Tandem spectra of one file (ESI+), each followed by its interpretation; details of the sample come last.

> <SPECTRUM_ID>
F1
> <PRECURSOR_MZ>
751.3661
70.0664, Intensität 78
72.0828, Intensität 26
120.0811, Intensität 48 (C8H10N+)
136.0756, Intensität 137 (C8H10NO+)
166.0852, Intensität 252 (C9H12NO2+)
167.0885, Intensität 27
169.1337, Intensität 148 (C9H17N2O+)
170.1352, Intensität 24
181.0979, Intensität 48
197.1284, Intensität 190 (C10H17N2O2+)
209.0926, Intensität 92 (C10H13N2O3+)
227.1058, Intensität 28
229.1545, Intensität 35 (C11H21N2O3+)
233.1266, Intensität 192 (C13H17N2O2+)
234.1303, Intensität 28
261.1226, Intensität 434 (C14H17N2O3+)
262.1258, Intensität 66
263.1379, Intensität 646 (C14H19N2O3+)
264.1423, Intensität 106
326.1694, Intensität 353 (C15H24N3O5+)
327.1743, Intensität 25
342.1810, Intensität 86 (C19H24N3O3+)
360.1916, Intensität 184 (C19H26N3O4+)
361.1973, Intensität 48
374.1735, Intensität 50
390.1571, Intensität 26
392.1824, Intensität 68
461.2402, Intensität 162
462.2440, Intensität 46
489.2346, Intensität 746
490.2385, Intensität 169
491.2461, Intensität 36
588.3058, Intensität 98 (C34H42N3O6+)
589.3112, Intensität 31
733.3567, Intensität 33 (C38H49N6O9+ loss of H2O)
751.3655, Intensität 999 (precursor)
Interpretation: [M+H]+ of C38H50N6O10; probably CC(C)C(NC(=O)C1CCCN1C(=O)C(N)Cc1ccc(O)cc1)C(=O)NC(CCC(=O)O)C(=O)N1CCCC1C(=O)NC(Cc1ccccc1)C(=O)O or a near isomer. Likely class: Carboxylic acids and derivatives. Estimated probability 0.77. Retention time: 3.3 min.
Structure candidates for C38H50N6O10 [M+H]+, most likely first: 0.77 CC(C)C(NC(=O)C1CCCN1C(=O)C(N)Cc1ccc(O)cc1)C(=O)NC(CCC(=O)O)C(=O)N1CCCC1C(=O)NC(Cc1ccccc1)C(=O)O | 0.23 something else

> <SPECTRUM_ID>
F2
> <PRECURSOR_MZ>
491.2321
70.0663, Intensität 186
91.0573, Intensität 42 (C4H11S+)
98.0601, Intensität 46 (C5H8NO+)
103.0553, Intensität 43
104.0526, Intensität 444 (C4H10NS+)
105.0527, Intensität 65
116.0701, Intensität 405 (C5H10NO2+)
117.0718, Intensität 56
120.0800, Intensität 789 (C8H10N+)
125.0684, Intensität 49
126.0549, Intensität 65 (C6H8NO2+)
136.0762, Intensität 110 (C8H10NO+)
173.1092, Intensität 98 (C8H17N2S+)
181.0952, Intensität 227 (C9H13N2O2+)
183.1499, Intensität 49
201.1050, Intensität 489 (C9H17N2OS+)
202.1090, Intensität 64
217.1324, Intensität 999 (C13H17N2O+)
218.1354, Intensität 166
229.1000, Intensität 283
229.1535, Intensität 295 (C11H21N2O3+)
230.1022, Intensität 65
230.1566, Intensität 126
235.1458, Intensität 93
245.1272, Intensität 363 (C14H17N2O2+)
246.1308, Intensität 100
247.1106, Intensität 167
263.1389, Intensität 396 (C14H19N2O3+)
264.1405, Intensität 133
328.1638, Intensität 104 (C18H22N3O3+)
344.1598, Intensität 144 (C18H22N3O4+)
358.1580, Intensität 107 (C19H24N3O2S+)
360.1927, Intensität 199
376.1690, Intensität 434 (C19H26N3O3S+)
377.1713, Intensität 143
491.2348, Intensität 153 (precursor)
Interpretation: Likely formula C24H34N4O5S ([M+H]+, ion C24H35N4O5S+). This scan alone may not settle the call. Estimated probability 0.83. Retention time: 3.2 min.
Structure candidates for C24H34N4O5S [M+H]+, most likely first: 0.18 CSCCC(N)C(=O)N1CCCC1C(=O)NC(Cc1ccccc1)C(=O)N1CCCC1C(=O)O (in silico) | 0.82 something else

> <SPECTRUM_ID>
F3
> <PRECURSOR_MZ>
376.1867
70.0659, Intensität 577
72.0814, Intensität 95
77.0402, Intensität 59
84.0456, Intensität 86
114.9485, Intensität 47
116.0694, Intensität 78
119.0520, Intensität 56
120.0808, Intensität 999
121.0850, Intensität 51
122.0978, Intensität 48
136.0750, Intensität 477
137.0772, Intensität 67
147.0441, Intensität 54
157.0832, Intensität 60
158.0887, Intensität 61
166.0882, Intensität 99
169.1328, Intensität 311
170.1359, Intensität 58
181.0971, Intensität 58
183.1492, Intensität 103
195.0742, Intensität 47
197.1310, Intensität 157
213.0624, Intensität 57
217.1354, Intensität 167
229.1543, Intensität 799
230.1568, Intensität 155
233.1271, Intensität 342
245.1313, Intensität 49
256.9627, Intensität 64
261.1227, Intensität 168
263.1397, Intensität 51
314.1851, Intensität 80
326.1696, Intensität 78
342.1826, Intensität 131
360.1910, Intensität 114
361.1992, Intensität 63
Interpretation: Fragments with one fitting formula: 120.0808 C8H10N+, 116.0694 C5H10NO2+, 72.0814 C4H10N+, 70.0659 C4H8N+. Retention time: 3.3 min.

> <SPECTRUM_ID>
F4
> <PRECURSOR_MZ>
627.3502
70.0662, Intensität 92
86.0988, Intensität 58
116.0715, Intensität 66
120.0805, Intensität 140 (C8H10N+)
127.0897, Intensität 56
155.0814, Intensität 510 (C7H11N2O2+)
183.1488, Intensität 307 (C10H19N2O+)
184.1508, Intensität 58
211.1438, Intensität 287 (C11H19N2O2+)
217.1319, Intensität 260 (C13H17N2O+)
218.1378, Intensität 53
226.1202, Intensität 42
240.1710, Intensität 142
245.1287, Intensität 211 (C14H17N2O2+)
246.1344, Intensität 50
250.1588, Intensität 45 (C18H20N+)
252.1326, Intensität 120 (C12H18N3O3+)
268.1653, Intensität 340 (C13H22N3O3+)
269.1631, Intensität 66 (C17H21N2O+)
284.1428, Intensität 93
302.1464, Intensität 108
326.2093, Intensität 79 (C21H28NO2+)
337.2224, Intensität 436
338.2285, Intensität 108
360.1927, Intensität 43
365.2198, Intensität 463 (C23H29N2O2+)
366.2241, Intensität 141
383.2264, Intensität 95 (C18H31N4O5+)
399.2075, Intensität 83 (C17H29N5O6+•)
480.2816, Intensität 169
481.2843, Intensität 82
484.2936, Intensität 470
485.2960, Intensität 123
512.2863, Intensität 398 (C27H38N5O5+)
513.2913, Intensität 160
627.3507, Intensität 999 (precursor)
Interpretation: Likely formula C32H46N6O7 ([M+H]+, ion C32H47N6O7+). Likely class: Polypeptides. Estimated probability 0.84. Retention time: 3.3 min.
Structure candidates for C32H46N6O7 [M+H]+, most likely first: 0.07 CCC(C)C(NC(=O)C1CCCN1C(=O)CNC(=O)C1CCCN1C(=O)C(N)Cc1ccccc1)C(=O)N1CCCC1C(=O)O (in silico) | 0.05 CC(C)CC(NC(=O)C1CCCN1C(=O)CNC(=O)C1CCCN1C(=O)C(N)Cc1ccccc1)C(=O)N1CCCC1C(=O)O (in silico) | 0.88 something else

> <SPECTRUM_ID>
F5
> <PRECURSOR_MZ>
627.3498
70.0668, Intensität 81
116.0704, Intensität 90 (C5H10NO2+)
120.0817, Intensität 228
127.0868, Intensität 104 (C6H11N2O+)
155.0807, Intensität 765 (C7H11N2O2+)
183.1480, Intensität 338 (C10H19N2O+)
188.1405, Intensität 48
211.1429, Intensität 290 (C11H19N2O2+)
217.1314, Intensität 337
229.1516, Intensität 111
230.1109, Intensität 82
240.1693, Intensität 196 (C12H22N3O2+)
245.1268, Intensität 216 (C14H17N2O2+)
252.1354, Intensität 219
263.1427, Intensität 70 (C19H19O+)
268.1671, Intensität 327
284.1397, Intensität 59
285.1948, Intensität 71 (C18H25N2O+)
302.1497, Intensität 144 (C16H20N3O3+)
326.2073, Intensität 169 (C16H28N3O4+)
337.2214, Intensität 587
338.2253, Intensität 100
365.2194, Intensität 497
366.2233, Intensität 87
371.2081, Intensität 113
383.2283, Intensität 81 (C18H31N4O5+)
399.2020, Intensität 121 (C21H27N4O4+)
400.2087, Intensität 50
480.2817, Intensität 159
481.2862, Intensität 92 (C25H41N2O7+)
484.2924, Intensität 462
485.2942, Intensität 172
512.2870, Intensität 498 (C27H38N5O5+)
513.2908, Intensität 139
514.2953, Intensität 55
627.3485, Intensität 999 (precursor)
Interpretation: Likely formula C32H46N6O7 ([M+H]+, ion C32H47N6O7+). Likely class: Polypeptides. Estimated probability 0.84. Retention time: 3.2 min.
Structure candidates for C32H46N6O7 [M+H]+, most likely first: 0.07 CCC(C)C(NC(=O)C1CCCN1C(=O)CNC(=O)C1CCCN1C(=O)C(N)Cc1ccccc1)C(=O)N1CCCC1C(=O)O (in silico) | 0.05 CC(C)CC(NC(=O)C1CCCN1C(=O)CNC(=O)C1CCCN1C(=O)C(N)Cc1ccccc1)C(=O)N1CCCC1C(=O)O (in silico) | 0.88 something else

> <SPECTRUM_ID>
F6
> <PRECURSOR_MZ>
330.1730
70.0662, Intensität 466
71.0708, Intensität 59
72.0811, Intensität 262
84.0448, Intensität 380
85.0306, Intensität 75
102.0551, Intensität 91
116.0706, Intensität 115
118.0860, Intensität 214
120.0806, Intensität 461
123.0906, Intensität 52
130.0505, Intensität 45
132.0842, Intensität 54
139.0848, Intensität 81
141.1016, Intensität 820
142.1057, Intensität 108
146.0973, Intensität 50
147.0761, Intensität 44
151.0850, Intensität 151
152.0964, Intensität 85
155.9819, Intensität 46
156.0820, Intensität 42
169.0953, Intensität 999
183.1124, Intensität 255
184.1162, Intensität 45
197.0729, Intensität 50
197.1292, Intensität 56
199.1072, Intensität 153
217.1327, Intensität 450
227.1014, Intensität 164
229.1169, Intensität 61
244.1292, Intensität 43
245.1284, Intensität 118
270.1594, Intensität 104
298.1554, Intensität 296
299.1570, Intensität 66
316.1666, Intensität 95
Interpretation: Fragments with one fitting formula: 120.0806 C8H10N+, 118.0860 C5H12NO2+, 116.0706 C5H10NO2+, 102.0551 C4H8NO2+, 84.0448 C4H6NO+, 72.0811 C4H10N+. Retention time: 3.2 min.

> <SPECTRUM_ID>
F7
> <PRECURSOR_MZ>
376.1870
70.0659, Intensität 627 (C4H8N+)
71.0731, Intensität 110
98.9755, Intensität 110
103.0536, Intensität 101 (C8H7+)
110.0717, Intensität 105 (C5H8N3+)
116.0702, Intensität 118 (C5H10NO2+)
119.0492, Intensität 231 (C8H7O+)
120.0494, Intensität 122
120.0800, Intensität 854 (C8H10N+)
121.0828, Intensität 116
136.0763, Intensität 999 (C8H10NO+)
137.0713, Intensität 121 (C7H9N2O+)
169.1337, Intensität 510 (C9H17N2O+)
170.1345, Intensität 129
181.0970, Intensität 92 (C9H13N2O2+)
185.0716, Intensität 97 (C11H9N2O+)
194.0849, Intensität 96
197.1275, Intensität 367 (C10H17N2O2+)
213.0688, Intensität 145 (C17H9+)
214.0684, Intensität 124
217.1331, Intensität 173 (C13H17N2O+)
229.1218, Intensität 118 (C15H17O2+)
229.1546, Intensität 977 (C11H21N2O3+)
230.1553, Intensität 171
233.1285, Intensität 376 (C13H17N2O2+)
234.1252, Intensität 150 (C17H16N+)
245.1288, Intensität 120 (C14H17N2O2+)
246.1355, Intensität 130 (C14H18N2O2+•)
256.9741, Intensität 106
261.1252, Intensität 300 (C17H15N3+•)
262.1204, Intensität 112 (C18H16NO+)
265.1150, Intensität 113
283.0511, Intensität 101
326.1769, Intensität 154
342.1823, Intensität 147
360.1909, Intensität 209
Interpretation: Likely formula C19H25N3O5 ([M+H]+, ion C19H26N3O5+). This scan alone may not settle the call. Estimated probability 0.75. Retention time: 3.3 min.

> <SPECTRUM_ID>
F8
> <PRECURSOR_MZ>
627.3493
70.0658, Intensität 72 (C4H8N+)
116.0713, Intensität 75 (C5H10NO2+)
120.0801, Intensität 195 (C8H10N+)
127.0875, Intensität 87
155.0816, Intensität 422 (C7H11N2O2+)
183.1477, Intensität 326 (C10H19N2O+)
188.1459, Intensität 48
211.1440, Intensität 205 (C11H19N2O2+)
217.1328, Intensität 216 (C13H17N2O+)
229.1521, Intensität 45
240.1696, Intensität 177 (C12H22N3O2+)
245.1289, Intensität 103 (C14H17N2O2+)
246.1306, Intensität 67
252.1312, Intensität 200
268.1640, Intensität 245 (C13H22N3O3+)
284.1378, Intensität 55 (C16H18N3O2+)
285.1935, Intensität 38
302.1516, Intensität 90 (C21H20NO+)
326.2072, Intensität 109 (C16H28N3O4+)
337.2227, Intensität 335
338.2263, Intensität 98
341.1815, Intensität 43 (C15H25N4O5+)
365.2192, Intensität 317
366.2194, Intensität 86 (C15H32N3O7+)
375.2054, Intensität 36 (C24H27N2O2+)
383.2311, Intensität 59 (C23H31N2O3+)
387.2409, Intensität 50 (C26H31N2O+)
399.2072, Intensität 100 (C17H29N5O6+•)
480.2797, Intensität 174 (C23H38N5O6+)
484.2910, Intensität 445
485.2934, Intensität 113
490.2642, Intensität 44 (C24H36N5O6+)
512.2871, Intensität 326
513.2934, Intensität 122
609.3396, Intensität 52 (C32H45N6O6+ loss of H2O)
627.3502, Intensität 999 (precursor)
Interpretation: Likely formula C32H46N6O7 ([M+H]+, ion C32H47N6O7+). Likely class: Polypeptides. Estimated probability 0.84. Retention time: 3.2 min.
Structure candidates for C32H46N6O7 [M+H]+, most likely first: 0.07 CCC(C)C(NC(=O)C1CCCN1C(=O)CNC(=O)C1CCCN1C(=O)C(N)Cc1ccccc1)C(=O)N1CCCC1C(=O)O (in silico) | 0.05 CC(C)CC(NC(=O)C1CCCN1C(=O)CNC(=O)C1CCCN1C(=O)C(N)Cc1ccccc1)C(=O)N1CCCC1C(=O)O (in silico) | 0.88 something else

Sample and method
Organism: Pseudomonas aeruginosa
Acquired on: impact
Preparation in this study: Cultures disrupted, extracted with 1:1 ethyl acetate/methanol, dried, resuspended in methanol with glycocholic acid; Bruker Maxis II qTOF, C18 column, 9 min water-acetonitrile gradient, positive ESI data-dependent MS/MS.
Setting: static 24-well plate, 37 C
Medium: LB
Time: 72 h
Strain: PAO1
Dataset: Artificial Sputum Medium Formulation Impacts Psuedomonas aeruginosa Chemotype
